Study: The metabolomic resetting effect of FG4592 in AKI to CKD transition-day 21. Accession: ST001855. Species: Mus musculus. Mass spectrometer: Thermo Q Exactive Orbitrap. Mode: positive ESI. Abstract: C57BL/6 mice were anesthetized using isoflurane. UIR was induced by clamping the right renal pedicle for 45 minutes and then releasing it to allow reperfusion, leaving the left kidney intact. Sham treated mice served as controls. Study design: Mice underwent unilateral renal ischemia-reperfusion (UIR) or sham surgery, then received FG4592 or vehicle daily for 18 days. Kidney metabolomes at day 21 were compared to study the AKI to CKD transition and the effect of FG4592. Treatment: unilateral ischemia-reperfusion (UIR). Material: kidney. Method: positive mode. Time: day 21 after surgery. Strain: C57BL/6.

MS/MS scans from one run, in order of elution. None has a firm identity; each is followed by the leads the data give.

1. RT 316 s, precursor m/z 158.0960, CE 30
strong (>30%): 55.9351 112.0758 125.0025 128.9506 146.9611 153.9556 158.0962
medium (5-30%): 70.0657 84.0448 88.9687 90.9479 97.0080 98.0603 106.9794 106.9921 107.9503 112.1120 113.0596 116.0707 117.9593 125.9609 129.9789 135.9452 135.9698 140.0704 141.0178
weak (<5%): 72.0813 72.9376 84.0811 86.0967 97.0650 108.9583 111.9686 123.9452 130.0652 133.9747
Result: Fragments with one fitting formula: 130.0652 C9H8N+, 84.0811 C5H10N+, 70.0657 C4H8N+. Possible markers: 70.0657 (proline immonium). No confident formula. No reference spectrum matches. The spectrum may be mixed.

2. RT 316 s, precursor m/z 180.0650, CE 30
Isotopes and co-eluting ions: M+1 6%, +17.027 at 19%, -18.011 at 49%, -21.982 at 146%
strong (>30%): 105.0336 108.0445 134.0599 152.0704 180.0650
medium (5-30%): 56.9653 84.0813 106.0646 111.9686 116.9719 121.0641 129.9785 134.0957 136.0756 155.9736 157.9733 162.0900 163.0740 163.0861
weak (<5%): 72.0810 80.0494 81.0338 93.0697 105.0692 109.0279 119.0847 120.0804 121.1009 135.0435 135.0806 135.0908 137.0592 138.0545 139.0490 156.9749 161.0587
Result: Likely formula C9H9NO3 ([M+H]+, ion C9H10NO3+). Estimated probability 0.74.
Possible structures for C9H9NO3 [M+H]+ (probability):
- 0.10 Hippuric acid, O=C(O)CNC(=O)c1ccccc1
- 0.10 CC1C(=O)OCc2ccc(C=O)n21
- 0.04 N-(3,4-dihydroxyphenyl)prop-2-enamide, C=CC(=O)Nc1ccc(O)c(O)c1
- 0.76 other
Peaks:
- 93.0697 C7H9+ (loss of C2HNO3)
- 105.0336 C7H5O+ (loss of C2H5NO2)
- 106.0646 C7H8N+ (loss of C2H2O3)
- 108.0445 C6H6NO+ (loss of C3H4O2)
- 109.0279 C6H5O2+ (loss of C3H5NO)
- 121.0641 C8H9O+ (loss of CHNO2)
- 134.0599 C8H8NO+ (loss of CH2O2)
- 135.0435 C8H7O2+ (loss of CH3NO)
- 136.0756 C8H10NO+ (loss of CO2)
- 137.0592 C8H9O2+ (loss of HNCO)
- 138.0545 C7H8NO2+ (loss of C2H2O)
- 152.0704 C8H10NO2+ (loss of CO)
- 180.0650 C9H10NO3+ (precursor)

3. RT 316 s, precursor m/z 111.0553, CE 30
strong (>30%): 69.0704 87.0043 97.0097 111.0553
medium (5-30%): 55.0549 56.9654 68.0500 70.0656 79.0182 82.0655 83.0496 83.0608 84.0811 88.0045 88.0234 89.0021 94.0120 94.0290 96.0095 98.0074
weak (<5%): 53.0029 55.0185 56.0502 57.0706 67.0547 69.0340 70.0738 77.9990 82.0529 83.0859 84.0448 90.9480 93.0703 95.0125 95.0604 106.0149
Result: Best ion formula, uncertain: C5H7N2O+. This spectrum alone may not be enough to confirm it. Much of the strong signal is not assigned to this ion. The spectrum may be mixed.

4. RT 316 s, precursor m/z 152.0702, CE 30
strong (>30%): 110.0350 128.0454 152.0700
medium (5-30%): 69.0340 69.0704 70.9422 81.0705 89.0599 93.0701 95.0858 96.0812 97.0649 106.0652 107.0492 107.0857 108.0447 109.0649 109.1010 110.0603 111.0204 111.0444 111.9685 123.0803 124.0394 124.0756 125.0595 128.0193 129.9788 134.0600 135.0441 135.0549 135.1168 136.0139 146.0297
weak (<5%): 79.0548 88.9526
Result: Ion formula C8H10NO2+; adduct and structure open. The spectrum may be mixed.

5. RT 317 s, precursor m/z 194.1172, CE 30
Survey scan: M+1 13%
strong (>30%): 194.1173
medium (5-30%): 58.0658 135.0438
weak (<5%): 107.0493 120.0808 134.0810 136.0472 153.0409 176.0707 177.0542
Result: [M]+ of C11H16NO2; a weak lead is (4-carboxyphenyl)methyl-trimethylazanium, C[N+](C)(C)Cc1ccc(C(=O)O)cc1 or something close to it. Estimated probability 0.52.
Possible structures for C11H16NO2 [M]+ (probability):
- 0.44 (4-carboxyphenyl)methyl-trimethylazanium, C[N+](C)(C)Cc1ccc(C(=O)O)cc1
- 0.06 (3-carboxyphenyl)methyl-trimethylazanium, C[N+](C)(C)Cc1cccc(C(=O)O)c1
- 0.50 other
Peaks:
- 58.0658 C3H8N+
- 135.0438 C8H7O2+ (loss of C3H9N)
- 194.1173 C11H16NO2+ (precursor)

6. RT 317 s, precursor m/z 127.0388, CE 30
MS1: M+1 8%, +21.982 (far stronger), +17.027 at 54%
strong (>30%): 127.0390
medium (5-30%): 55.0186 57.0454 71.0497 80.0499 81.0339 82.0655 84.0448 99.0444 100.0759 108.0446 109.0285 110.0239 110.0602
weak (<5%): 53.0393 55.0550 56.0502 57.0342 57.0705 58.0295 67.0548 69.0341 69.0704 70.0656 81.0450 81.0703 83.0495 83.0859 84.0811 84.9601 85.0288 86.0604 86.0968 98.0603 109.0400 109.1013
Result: Mass differences fit H2O to 109.0285, CO to 99.0444, CH2O2 to 81.0339, C2H2O3 to 53.0393. Fragments with one fitting formula: 109.0285 C6H5O2+, 99.0444 C5H7O2+, 85.0288 C4H5O2+, 81.0450 C4H5N2+, 81.0339 C5H5O+, 71.0497 C4H7O+, 67.0548 C5H7+, 57.0454 C2H5N2+, 57.0342 C3H5O+, 53.0393 C4H5+. No confident formula. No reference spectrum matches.

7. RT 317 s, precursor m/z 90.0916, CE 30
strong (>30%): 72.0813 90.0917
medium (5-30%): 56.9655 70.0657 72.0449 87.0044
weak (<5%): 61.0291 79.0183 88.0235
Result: Tentatively Dimethylethanolamine, CN(C)CCO (C4H11NO, [M+H]+). Estimated probability 0.57. The spectrum may be mixed.
Possible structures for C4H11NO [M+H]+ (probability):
- 0.57 Dimethylethanolamine, CN(C)CCO
- 0.43 other
Peaks:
- 72.0813 C4H10N+ (loss of H2O)
- 90.0917 C4H12NO+ (precursor)

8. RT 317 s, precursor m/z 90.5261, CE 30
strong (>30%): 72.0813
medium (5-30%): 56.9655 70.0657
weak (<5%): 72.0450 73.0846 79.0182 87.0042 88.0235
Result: No confident formula. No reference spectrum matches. The spectrum may be mixed.
